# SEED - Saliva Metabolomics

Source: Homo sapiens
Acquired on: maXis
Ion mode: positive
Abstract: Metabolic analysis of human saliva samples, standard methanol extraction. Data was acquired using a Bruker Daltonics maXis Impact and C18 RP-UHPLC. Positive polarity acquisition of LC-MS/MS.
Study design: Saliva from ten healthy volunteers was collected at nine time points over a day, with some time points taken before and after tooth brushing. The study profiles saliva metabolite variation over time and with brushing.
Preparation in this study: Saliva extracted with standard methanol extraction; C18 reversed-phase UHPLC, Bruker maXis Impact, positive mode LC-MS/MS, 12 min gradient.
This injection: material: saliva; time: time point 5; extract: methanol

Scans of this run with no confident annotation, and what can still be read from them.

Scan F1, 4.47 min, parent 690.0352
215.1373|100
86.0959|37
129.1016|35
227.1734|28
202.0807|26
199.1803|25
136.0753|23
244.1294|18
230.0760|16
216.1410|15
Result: By mass alone: 86.0959 C5H12N+. No confident formula. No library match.

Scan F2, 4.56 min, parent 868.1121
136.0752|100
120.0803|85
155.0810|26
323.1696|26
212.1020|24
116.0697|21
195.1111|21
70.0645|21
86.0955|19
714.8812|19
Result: By mass alone: 116.0697 C5H10NO2+, 86.0955 C5H12N+, 70.0645 C4H8N+. No confident formula. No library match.

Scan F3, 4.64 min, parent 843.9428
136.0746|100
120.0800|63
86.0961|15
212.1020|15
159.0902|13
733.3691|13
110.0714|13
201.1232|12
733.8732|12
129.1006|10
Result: By mass alone: 86.0961 C5H12N+. No confident formula. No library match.

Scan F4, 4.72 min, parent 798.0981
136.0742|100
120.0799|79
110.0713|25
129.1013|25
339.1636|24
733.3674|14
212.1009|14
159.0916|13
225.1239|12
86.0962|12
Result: By mass alone: 86.0962 C5H12N+. No confident formula. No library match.

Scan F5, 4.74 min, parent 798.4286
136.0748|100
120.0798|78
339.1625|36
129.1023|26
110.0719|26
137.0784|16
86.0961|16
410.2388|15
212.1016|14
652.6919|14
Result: By mass alone: 86.0961 C5H12N+. No confident formula. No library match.

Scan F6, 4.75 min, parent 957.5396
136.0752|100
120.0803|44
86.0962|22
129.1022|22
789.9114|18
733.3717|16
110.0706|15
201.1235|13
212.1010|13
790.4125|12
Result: By mass alone: 86.0962 C5H12N+. No confident formula. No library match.

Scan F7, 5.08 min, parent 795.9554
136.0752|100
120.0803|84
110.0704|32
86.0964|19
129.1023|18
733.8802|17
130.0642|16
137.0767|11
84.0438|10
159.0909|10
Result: By mass alone: 86.0964 C5H12N+. No confident formula. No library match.
